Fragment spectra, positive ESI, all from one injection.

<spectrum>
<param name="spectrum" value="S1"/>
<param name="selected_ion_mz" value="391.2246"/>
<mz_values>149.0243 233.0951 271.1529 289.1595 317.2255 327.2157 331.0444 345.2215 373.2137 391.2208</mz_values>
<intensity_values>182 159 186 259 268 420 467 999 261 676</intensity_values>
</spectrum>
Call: Neutral losses: H2O to 373.2137, C2H2O3 to 317.2255. Eluted at 1.1 min.

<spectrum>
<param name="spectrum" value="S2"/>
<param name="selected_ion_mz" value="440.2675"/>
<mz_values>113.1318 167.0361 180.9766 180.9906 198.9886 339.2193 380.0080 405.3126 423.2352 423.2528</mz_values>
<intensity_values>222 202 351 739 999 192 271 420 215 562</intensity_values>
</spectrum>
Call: The ion is C20H42NO7S+. This scan alone may not settle the call. Eluted at 1.1 min.

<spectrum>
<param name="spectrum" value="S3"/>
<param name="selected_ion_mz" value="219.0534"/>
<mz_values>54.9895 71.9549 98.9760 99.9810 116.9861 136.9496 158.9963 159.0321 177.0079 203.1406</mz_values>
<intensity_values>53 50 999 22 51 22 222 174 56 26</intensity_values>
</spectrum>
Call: Likely metal adduct ion. Eluted at 1.1 min.

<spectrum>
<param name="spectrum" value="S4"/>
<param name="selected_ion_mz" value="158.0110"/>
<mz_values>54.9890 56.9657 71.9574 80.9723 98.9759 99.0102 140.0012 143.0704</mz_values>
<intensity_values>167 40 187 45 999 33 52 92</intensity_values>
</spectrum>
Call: Likely calcium adduct ion: CaC2H6N4O2+. Eluted at 1.1 min.

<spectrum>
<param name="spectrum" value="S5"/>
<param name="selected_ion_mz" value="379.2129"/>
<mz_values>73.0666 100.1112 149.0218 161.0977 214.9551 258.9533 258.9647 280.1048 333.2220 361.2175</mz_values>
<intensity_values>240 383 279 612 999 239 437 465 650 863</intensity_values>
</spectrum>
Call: No annotation. Eluted at 1.1 min.

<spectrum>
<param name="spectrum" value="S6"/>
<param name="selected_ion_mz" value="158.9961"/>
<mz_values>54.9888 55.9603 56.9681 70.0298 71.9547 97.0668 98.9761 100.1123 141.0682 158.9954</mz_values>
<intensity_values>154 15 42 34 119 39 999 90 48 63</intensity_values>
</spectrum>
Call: Likely inorganic or metal-containing ion. Eluted at 1.1 min.

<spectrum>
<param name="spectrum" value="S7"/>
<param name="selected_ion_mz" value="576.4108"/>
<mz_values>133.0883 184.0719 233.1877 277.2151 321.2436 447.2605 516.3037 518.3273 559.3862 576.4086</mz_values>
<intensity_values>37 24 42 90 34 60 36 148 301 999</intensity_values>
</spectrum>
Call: Tentative composition C30H58NO9+. This spectrum alone may not be enough to confirm it. Eluted at 1.1 min.
Fragment ions: m/z 576.4086 C30H58NO9+ precursor | m/z 559.3862 C30H55O9+ (NH3 lost) | m/z 447.2605 C22H39O9+ (C8H19N lost)
Chance of each structure for C30H54O9 [M+NH4]+: Anapoe-X-114, CC(C)(C)CC(C)(C)c1ccc(OCCOCCOCCOCCOCCOCCOCCOCCO)cc1, p=24% | CCCCCCCCc1ccc(OCCOCCOCCOCCOCCOCCOCCOCCO)cc1, p=16% | something else, p=60%

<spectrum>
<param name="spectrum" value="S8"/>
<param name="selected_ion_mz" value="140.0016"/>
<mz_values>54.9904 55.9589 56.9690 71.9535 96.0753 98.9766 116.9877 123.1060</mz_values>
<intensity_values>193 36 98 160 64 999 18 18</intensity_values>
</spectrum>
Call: Likely inorganic or metal-containing ion. Eluted at 1.1 min.

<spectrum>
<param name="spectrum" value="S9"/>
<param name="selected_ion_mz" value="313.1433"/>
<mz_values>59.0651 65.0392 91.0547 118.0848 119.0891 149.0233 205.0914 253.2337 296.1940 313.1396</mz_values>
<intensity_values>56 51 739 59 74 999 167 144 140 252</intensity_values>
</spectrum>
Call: Ranked ion formulas (unconfirmed): C19H21O4+, score 0.89. If C19H21O4+: main product ions: 149.0233 C8H5O3+, 91.0547 C7H7+, 65.0392 C5H5+. Eluted at 1.1 min.

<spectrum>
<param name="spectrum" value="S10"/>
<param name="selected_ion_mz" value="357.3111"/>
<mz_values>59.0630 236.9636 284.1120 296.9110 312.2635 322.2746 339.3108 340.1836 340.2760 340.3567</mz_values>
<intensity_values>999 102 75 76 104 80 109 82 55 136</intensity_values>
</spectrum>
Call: The ion is C20H41N2O3+. Another ion of the same compound would help confirm this. Eluted at 1.1 min.

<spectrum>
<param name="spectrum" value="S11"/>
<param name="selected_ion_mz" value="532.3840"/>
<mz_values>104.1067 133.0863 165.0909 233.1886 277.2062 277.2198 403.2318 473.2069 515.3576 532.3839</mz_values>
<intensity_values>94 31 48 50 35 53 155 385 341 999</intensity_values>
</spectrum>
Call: The ion is C28H54NO8+. Class: Benzene and substituted derivatives. This scan alone may not settle the call. Eluted at 1.2 min.
Fragment ions: m/z 532.3839 C28H54NO8+ precursor | m/z 515.3576 C28H51O8+ (NH3 lost) | m/z 403.2318 C20H35O8+ (C8H19N lost) | m/z 165.0909 C10H13O2+

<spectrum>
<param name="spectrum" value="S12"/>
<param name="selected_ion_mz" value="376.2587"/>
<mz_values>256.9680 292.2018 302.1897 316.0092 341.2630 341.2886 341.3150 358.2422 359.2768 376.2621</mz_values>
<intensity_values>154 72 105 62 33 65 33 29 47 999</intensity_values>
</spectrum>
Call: Tentative composition C21H34N3O3+. This spectrum alone may not be enough to confirm it. Eluted at 1.1 min.

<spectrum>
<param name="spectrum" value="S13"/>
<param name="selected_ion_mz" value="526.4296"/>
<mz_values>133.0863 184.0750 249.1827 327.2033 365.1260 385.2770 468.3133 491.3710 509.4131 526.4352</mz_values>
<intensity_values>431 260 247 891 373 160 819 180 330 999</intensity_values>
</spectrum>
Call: Tentative composition C27H60NO8+. This spectrum alone may not be enough to confirm it. Eluted at 1.2 min.

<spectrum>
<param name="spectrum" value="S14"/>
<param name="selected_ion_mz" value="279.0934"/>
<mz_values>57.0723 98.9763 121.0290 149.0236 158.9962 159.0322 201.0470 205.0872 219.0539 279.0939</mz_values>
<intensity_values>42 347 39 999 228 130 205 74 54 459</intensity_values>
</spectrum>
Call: The ion is C18H16OP+. Much of the strong signal is not assigned to this ion. Eluted at 1.1 min.

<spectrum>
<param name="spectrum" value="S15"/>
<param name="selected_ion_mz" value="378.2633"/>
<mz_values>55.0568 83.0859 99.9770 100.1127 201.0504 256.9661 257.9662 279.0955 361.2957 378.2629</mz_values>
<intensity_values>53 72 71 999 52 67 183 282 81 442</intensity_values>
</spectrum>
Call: Small ions: 100.1127 C6H14N+, 83.0859 C6H11+. Ranked ion formulas (unconfirmed): C22H36NO4+, score 0.11. Eluted at 1.2 min.

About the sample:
Organism or sample type: Homo sapiens
Treatment: electroconvulsive therapy
Method: QTOF positive mode
Material: blood plasma
Time: about 3 weeks, before tenth ECT
Clinical group: treatment-resistant depression
Title: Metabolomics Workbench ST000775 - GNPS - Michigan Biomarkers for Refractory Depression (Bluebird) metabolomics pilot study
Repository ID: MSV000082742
